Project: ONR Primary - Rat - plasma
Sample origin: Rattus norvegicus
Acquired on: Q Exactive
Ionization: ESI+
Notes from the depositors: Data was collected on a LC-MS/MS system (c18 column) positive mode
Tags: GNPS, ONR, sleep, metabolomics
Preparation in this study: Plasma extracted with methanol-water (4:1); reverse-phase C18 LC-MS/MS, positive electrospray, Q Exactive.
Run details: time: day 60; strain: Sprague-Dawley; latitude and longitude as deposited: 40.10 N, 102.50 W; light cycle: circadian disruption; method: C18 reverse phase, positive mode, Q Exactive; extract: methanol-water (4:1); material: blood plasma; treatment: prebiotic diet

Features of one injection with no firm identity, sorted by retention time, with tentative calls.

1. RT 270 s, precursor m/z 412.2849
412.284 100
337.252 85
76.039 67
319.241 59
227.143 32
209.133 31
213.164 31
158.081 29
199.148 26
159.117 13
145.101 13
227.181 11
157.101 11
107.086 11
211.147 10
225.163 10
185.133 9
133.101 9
C26H38NO3+; most likely C26H41NO5 as [M+H-2H2O]+. No structure assigned. Class: Steroids and steroid derivatives.
Peak assignments: 76.039 C2H6NO2+; 107.086 C8H11+; 133.101 C10H13+; 145.101 C11H13+; 157.101 C12H13+; 158.081 C7H12NO3+; 159.117 C12H15+; 185.133 C14H17+; 199.148 C15H19+; 209.133 C16H17+; 211.147 C16H19+; 213.164 C16H21+; 225.163 C17H21+; 227.143 C16H19O+; 319.241 C24H31+; 337.252 C24H33O+; 412.284 precursor

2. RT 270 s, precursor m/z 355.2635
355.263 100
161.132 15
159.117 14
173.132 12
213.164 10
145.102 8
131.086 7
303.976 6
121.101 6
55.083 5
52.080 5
Best ion formula, uncertain: C24H35O2+.
Peak assignments: 121.101 C9H13+; 131.086 C10H11+; 145.102 C11H13+; 159.117 C12H15+; 161.132 C12H17+; 173.132 C13H17+; 213.164 C16H21+; 355.263 precursor

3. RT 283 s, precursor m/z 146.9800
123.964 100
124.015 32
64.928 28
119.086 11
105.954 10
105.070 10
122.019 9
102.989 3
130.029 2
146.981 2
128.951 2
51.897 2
No annotation.

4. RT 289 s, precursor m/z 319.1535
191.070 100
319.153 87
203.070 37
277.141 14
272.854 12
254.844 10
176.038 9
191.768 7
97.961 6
Composition C18H23O5+; not identified further. This scan alone may not settle the call.
Peak assignments: 191.070 C11H11O3+; 203.070 C12H11O3+; 319.153 precursor

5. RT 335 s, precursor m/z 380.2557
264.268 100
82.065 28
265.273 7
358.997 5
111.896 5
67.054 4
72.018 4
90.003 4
Small ions: 82.065 C5H8N+. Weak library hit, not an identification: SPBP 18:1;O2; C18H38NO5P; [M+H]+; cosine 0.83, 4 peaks.

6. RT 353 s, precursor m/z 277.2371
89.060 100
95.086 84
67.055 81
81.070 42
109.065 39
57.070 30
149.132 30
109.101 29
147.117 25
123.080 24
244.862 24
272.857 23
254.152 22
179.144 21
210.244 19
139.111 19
Best ion formula, uncertain: C15H33O4+.
Peak assignments: 57.070 C4H9+; 67.055 C5H7+; 81.070 C6H9+; 95.086 C7H11+; 109.065 C7H9O+; 109.101 C8H13+; 123.080 C8H11O+; 147.117 C11H15+; 149.132 C11H17+; 179.144 C12H19O+

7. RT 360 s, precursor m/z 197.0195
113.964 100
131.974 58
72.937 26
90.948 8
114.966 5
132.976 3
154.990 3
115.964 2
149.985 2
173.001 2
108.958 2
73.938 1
Reads as inorganic or metal-containing ion.

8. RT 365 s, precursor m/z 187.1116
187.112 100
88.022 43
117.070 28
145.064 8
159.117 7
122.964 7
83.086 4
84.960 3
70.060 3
Composition C13H15O+; not identified further.

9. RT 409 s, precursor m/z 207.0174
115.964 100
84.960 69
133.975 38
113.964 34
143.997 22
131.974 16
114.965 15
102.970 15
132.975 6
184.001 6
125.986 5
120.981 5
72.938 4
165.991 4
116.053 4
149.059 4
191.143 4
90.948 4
Reads as inorganic or metal-containing ion.

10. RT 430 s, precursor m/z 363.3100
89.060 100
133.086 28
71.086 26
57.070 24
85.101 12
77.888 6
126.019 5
[M+H]+ of C20H42O5; probably 3,6,9,12-Tetraoxatetracosan-1-ol, CCCCCCCCCCCCOCCOCCOCCOCCO or a near isomer. Class: Organooxygen compounds.
Candidates for C20H42O5 [M+H]+, with the chance of each: 90% 3,6,9,12-Tetraoxatetracosan-1-ol, CCCCCCCCCCCCOCCOCCOCCOCCO; 10% something else
Peak assignments: 57.070 C4H9+; 71.086 C5H11+; 85.101 C6H13+

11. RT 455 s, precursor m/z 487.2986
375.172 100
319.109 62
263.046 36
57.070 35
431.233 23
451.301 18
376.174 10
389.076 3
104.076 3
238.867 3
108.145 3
Tentatively CC(C)(C)c1cc2c(c(C(C)(C)C)c1)OP(=O)(O)Oc1c(cc(C(C)(C)C)cc1C(C)(C)C)C2 (C29H43O4P, [M+H]+). Class: Organic phosphoric acids and derivatives.
Candidates for C29H43O4P [M+H]+, with the chance of each: 52% CC(C)(C)c1cc2c(c(C(C)(C)C)c1)OP(=O)(O)Oc1c(cc(C(C)(C)C)cc1C(C)(C)C)C2; 4% CC(C)(C)c1ccc2c(C(C)(C)C)c1Cc1c(C(C)(C)C)ccc(c1C(C)(C)C)OP(=O)(O)O2; 4% COP1(=O)Oc2c(cc(C(C)(C)C)cc2C(C)(C)C)-c2cc(C(C)(C)C)cc(C(C)(C)C)c2O1; 4% CC(C)(C)c1cc2c(c(C(C)(C)C)c1)Cc1c(cc(C(C)(C)C)cc1C(C)(C)C)OP(=O)(O)O2; 36% something else
Peak assignments: 57.070 C4H9+; 263.046 C13H12O4P+; 319.109 C17H20O4P+; 375.172 C21H28O4P+; 431.233 C25H36O4P+

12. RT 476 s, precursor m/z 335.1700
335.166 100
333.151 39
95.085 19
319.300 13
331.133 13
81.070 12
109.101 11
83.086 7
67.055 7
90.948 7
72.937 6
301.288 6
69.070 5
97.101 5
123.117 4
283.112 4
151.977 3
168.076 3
Small ions: 123.117 C9H15+, 109.101 C8H13+, 97.101 C7H13+, 95.085 C7H11+, 83.086 C6H11+, 81.070 C6H9+, 69.070 C5H9+, 67.055 C5H7+.

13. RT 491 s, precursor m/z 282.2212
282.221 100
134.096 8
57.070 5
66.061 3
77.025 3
Likely DBDPA, CC(C)(C)c1ccc(Nc2ccc(C(C)(C)C)cc2)cc1 (C20H27N, [M+H]+). Class: Benzene and substituted derivatives.
Candidates for C20H27N [M+H]+, with the chance of each: 77% DBDPA, CC(C)(C)c1ccc(Nc2ccc(C(C)(C)C)cc2)cc1; 3% 3-tert-butyl-N-(4-tert-butylphenyl)aniline, CC(C)(C)c1ccc(Nc2cccc(C(C)(C)C)c2)cc1; 20% something else
Peak assignments: 57.070 C4H9+ (piece *C(C)(C)C); 134.096 C9H12N+; 282.221 precursor

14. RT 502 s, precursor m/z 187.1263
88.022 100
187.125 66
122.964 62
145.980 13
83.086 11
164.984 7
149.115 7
C9H19N2S+; most likely C9H18N2S as [M+H]+. No structure assigned. This scan alone may not settle the call.
Candidates for C9H18N2S [M+H]+, with the chance of each: 44% 3-cyclohexyl-1,1-dimethylthiourea, CN(C)C(=S)NC1CCCCC1; 56% something else
Peak assignments: 83.086 C6H11+; 88.022 C3H6NS+; 187.125 precursor

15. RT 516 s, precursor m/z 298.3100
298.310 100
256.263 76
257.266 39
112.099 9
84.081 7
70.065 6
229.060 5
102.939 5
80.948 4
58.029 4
C19H40NO+; most likely C19H39NO as [M+H]+. No structure assigned.
Peak assignments: 58.029 C2H4NO+; 70.065 C4H8N+; 84.081 C5H10N+; 256.263 C16H34NO+; 298.310 precursor

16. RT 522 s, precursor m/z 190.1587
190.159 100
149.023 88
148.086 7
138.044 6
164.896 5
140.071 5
No confident match or formula.

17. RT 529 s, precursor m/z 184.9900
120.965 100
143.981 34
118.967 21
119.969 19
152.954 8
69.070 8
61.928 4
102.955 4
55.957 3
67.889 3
Reads as inorganic or metal-containing ion.

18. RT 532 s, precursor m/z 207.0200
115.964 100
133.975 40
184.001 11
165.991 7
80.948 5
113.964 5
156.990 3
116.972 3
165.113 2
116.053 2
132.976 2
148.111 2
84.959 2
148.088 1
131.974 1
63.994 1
Reads as inorganic or metal-containing ion. This scan alone may not settle the call.

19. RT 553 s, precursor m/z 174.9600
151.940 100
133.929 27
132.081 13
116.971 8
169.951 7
Reads as inorganic or metal-containing ion.

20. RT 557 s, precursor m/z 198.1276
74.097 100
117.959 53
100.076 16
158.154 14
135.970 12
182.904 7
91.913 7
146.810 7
Composition C14H16N+; not identified further. This scan alone may not settle the call.

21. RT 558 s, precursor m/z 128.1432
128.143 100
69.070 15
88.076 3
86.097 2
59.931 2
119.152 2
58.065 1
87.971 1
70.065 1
C8H18N+; most likely C8H17N as [M+H]+. No structure assigned.
Peak assignments: 58.065 C3H8N+; 69.070 C5H9+; 70.065 C4H8N+; 86.097 C5H12N+; 128.143 precursor

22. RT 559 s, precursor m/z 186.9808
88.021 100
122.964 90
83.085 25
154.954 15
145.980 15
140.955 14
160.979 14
Neutral losses: CH4O to 154.954, CH2O2 + H2O to 122.964.

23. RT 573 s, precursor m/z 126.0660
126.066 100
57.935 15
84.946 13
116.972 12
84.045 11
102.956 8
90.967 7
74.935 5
Best ion formula, uncertain: C5H8N3O+.

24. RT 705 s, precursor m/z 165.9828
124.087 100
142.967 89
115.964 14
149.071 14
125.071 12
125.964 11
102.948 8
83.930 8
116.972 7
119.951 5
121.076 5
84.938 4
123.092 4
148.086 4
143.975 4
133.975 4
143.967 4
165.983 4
No confident match or formula.

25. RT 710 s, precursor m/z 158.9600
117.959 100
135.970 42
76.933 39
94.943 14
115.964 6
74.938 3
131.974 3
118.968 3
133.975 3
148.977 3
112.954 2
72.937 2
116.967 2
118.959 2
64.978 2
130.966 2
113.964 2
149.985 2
Reads as inorganic or metal-containing ion.
